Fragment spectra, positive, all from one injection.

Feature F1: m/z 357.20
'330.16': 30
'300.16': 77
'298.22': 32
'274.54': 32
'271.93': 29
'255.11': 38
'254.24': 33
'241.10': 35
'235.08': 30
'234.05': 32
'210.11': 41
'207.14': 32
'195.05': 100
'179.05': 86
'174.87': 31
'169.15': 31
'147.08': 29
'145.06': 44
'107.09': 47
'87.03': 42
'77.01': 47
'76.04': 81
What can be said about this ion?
Ion formula probably C17H29N2O6+. This spectrum alone may not be enough to confirm it. It comes off at 9.7 min. CE 15.

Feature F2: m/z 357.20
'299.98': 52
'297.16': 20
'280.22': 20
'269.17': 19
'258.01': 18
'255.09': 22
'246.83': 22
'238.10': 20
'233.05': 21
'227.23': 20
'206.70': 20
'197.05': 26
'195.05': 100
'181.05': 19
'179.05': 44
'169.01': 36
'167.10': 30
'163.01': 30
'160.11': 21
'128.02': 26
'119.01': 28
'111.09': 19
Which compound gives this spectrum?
Ion formula probably C17H29N2O6+. This spectrum alone may not be enough to confirm it. It comes off at 9.8 min. CE 15.

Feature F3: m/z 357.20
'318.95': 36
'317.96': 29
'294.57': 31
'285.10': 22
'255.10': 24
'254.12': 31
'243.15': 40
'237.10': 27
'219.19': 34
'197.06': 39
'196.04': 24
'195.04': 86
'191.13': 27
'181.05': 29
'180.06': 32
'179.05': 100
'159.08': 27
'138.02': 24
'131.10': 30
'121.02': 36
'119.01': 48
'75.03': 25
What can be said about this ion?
Ion formula probably C17H29N2O6+. This spectrum alone may not be enough to confirm it. It comes off at 10.4 min. CE 15.

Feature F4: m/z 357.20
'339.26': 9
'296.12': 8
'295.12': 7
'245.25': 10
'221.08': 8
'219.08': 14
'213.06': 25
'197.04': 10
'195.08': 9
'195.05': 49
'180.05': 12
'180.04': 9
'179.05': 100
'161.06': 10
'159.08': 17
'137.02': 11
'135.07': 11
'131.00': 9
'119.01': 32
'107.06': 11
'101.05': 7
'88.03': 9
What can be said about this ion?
Ion formula probably C17H29N2O6+. This spectrum alone may not be enough to confirm it. (p = 0.59). It comes off at 10.6 min. CE 15.

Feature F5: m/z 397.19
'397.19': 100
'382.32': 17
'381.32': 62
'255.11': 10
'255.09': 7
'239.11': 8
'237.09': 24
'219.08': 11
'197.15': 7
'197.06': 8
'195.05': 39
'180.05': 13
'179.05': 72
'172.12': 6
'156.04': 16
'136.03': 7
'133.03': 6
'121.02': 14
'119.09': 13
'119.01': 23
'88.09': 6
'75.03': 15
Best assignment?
Ion formula probably C19H29N2O7+. This spectrum alone may not be enough to confirm it. (p = 0.56). It comes off at 10.6 min. CE 15.

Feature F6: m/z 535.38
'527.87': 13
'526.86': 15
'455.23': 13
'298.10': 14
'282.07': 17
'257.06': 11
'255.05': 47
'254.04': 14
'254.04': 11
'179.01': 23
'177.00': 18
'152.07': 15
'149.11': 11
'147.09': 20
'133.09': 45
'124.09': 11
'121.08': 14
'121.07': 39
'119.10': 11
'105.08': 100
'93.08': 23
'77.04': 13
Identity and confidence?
Likely multiply charged ion. Another ion of the same compound would help confirm this. (p = 0.90). It comes off at 10.7 min. CE 15.

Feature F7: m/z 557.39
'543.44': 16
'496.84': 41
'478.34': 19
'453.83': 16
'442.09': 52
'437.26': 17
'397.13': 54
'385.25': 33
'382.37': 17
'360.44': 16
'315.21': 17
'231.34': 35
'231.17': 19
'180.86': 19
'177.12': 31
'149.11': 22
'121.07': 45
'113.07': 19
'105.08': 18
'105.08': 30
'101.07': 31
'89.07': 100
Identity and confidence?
Likely multiply charged ion. Another ion of the same compound would help confirm this. (p = 0.90). It comes off at 10.7 min. CE 15.

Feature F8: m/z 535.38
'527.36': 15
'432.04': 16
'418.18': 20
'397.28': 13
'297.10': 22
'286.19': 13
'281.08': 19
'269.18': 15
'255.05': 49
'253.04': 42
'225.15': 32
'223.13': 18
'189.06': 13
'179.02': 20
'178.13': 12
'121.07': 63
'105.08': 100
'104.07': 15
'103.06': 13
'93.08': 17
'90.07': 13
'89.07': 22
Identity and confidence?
Likely multiply charged ion. Another ion of the same compound would help confirm this. (p = 0.90). It comes off at 10.7 min. CE 15.

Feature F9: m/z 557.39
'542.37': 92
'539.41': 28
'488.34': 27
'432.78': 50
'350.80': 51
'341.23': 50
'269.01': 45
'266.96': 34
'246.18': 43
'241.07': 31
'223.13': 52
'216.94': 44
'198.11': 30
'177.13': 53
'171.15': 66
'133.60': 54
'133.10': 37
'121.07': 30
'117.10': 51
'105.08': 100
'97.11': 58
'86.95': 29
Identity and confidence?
Likely multiply charged ion. Another ion of the same compound would help confirm this. (p = 0.90). It comes off at 10.7 min. CE 15.

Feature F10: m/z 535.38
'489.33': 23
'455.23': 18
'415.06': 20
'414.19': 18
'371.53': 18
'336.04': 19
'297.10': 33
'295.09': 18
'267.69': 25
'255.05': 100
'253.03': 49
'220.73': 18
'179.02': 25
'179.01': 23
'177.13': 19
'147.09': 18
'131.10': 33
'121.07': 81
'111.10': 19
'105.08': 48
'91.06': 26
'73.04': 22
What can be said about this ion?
Likely multiply charged ion. Another ion of the same compound would help confirm this. (p = 0.90). It comes off at 10.7 min. CE 15.

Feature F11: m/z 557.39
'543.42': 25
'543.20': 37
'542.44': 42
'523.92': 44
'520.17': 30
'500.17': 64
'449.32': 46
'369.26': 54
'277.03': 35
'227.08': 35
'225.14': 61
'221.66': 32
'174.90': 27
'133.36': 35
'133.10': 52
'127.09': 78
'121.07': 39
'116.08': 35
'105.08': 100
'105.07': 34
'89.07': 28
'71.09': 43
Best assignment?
Likely multiply charged ion. Another ion of the same compound would help confirm this. (p = 0.90). It comes off at 10.7 min. CE 15.

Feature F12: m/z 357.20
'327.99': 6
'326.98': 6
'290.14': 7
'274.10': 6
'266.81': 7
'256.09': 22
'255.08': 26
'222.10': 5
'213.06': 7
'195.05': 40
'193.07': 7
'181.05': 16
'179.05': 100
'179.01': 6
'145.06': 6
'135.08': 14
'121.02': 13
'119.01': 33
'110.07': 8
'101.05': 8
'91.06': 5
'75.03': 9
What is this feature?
Ion formula probably C17H29N2O6+. This spectrum alone may not be enough to confirm it. (p = 0.58). It comes off at 10.9 min. CE 15.

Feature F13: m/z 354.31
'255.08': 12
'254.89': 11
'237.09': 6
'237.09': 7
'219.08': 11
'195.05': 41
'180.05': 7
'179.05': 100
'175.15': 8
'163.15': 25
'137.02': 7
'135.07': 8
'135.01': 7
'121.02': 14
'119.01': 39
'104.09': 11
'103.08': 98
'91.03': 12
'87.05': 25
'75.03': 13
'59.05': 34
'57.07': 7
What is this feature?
Ion formula probably C23H41NNa+. Another ion of the same compound would help confirm this. It comes off at 11.3 min. CE 15.

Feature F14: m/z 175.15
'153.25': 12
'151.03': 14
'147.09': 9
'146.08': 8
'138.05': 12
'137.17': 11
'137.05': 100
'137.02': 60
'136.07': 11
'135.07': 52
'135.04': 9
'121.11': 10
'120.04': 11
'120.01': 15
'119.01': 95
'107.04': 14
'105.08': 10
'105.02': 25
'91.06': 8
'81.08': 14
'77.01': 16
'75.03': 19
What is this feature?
Ion formula probably C13H19+. This spectrum alone may not be enough to confirm it. It comes off at 11.3 min. CE 15.

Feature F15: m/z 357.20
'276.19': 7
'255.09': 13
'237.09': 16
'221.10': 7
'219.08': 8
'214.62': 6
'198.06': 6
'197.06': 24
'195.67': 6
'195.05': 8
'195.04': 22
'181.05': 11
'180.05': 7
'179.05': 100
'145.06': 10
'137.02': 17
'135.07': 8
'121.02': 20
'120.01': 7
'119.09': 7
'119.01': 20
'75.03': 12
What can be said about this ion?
Ion formula probably C17H29N2O6+. This spectrum alone may not be enough to confirm it. (p = 0.74). It comes off at 11.3 min. CE 15.

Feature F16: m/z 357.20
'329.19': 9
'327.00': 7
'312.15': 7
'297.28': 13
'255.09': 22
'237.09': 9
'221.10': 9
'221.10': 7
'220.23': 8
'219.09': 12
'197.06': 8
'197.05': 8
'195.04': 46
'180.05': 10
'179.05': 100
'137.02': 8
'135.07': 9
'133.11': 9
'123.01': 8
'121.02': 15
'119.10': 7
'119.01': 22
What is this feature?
Ion formula probably C17H29N2O6+. This spectrum alone may not be enough to confirm it. (p = 0.62). It comes off at 11.5 min. CE 15.

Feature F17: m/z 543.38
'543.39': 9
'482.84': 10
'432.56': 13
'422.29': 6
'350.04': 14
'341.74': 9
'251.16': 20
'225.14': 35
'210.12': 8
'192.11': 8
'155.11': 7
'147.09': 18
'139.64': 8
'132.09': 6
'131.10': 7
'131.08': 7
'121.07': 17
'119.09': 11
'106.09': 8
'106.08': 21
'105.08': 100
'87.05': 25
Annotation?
Likely multiply charged ion. Another ion of the same compound would help confirm this. (p = 0.90). It comes off at 11.8 min. CE 15.

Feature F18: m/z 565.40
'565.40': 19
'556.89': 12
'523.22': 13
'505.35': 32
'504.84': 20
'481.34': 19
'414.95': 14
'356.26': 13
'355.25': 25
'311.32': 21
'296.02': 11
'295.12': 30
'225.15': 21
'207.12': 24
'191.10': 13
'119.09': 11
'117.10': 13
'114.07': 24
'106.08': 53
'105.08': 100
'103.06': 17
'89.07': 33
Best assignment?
Likely multiply charged ion. Another ion of the same compound would help confirm this. (p = 0.90). It comes off at 11.8 min. CE 15.

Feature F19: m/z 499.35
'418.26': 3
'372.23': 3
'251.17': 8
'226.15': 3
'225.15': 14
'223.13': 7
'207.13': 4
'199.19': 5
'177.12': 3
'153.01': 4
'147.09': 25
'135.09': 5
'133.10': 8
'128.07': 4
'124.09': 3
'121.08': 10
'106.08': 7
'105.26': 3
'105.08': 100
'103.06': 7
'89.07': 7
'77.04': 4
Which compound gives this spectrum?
Likely multiply charged ion. Another ion of the same compound would help confirm this. (p = 0.90). It comes off at 11.8 min. CE 15.

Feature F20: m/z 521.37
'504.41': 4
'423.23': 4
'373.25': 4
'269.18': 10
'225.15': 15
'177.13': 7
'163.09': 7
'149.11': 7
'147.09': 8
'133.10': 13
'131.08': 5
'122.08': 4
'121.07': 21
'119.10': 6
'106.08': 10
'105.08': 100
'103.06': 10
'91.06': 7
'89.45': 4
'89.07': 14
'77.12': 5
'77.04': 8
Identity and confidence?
Likely multiply charged ion. Another ion of the same compound would help confirm this. (p = 0.90). It comes off at 11.8 min. CE 15.

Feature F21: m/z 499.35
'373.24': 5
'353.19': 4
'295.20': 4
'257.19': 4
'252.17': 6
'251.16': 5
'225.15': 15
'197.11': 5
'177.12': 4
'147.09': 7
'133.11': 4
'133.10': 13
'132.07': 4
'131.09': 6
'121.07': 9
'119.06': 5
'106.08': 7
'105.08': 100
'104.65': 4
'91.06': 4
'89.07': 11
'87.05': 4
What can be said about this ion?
Likely multiply charged ion. Another ion of the same compound would help confirm this. (p = 0.90). It comes off at 11.9 min. CE 15.

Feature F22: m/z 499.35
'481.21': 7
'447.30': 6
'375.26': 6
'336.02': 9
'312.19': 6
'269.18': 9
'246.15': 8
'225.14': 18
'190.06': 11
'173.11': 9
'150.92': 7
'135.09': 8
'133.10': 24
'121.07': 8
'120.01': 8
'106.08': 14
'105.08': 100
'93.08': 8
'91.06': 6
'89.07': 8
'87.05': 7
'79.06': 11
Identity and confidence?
Likely multiply charged ion. Another ion of the same compound would help confirm this. (p = 0.90). It comes off at 11.9 min. CE 15.

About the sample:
Mass spectrometer: Waters SYNAPT G2-S
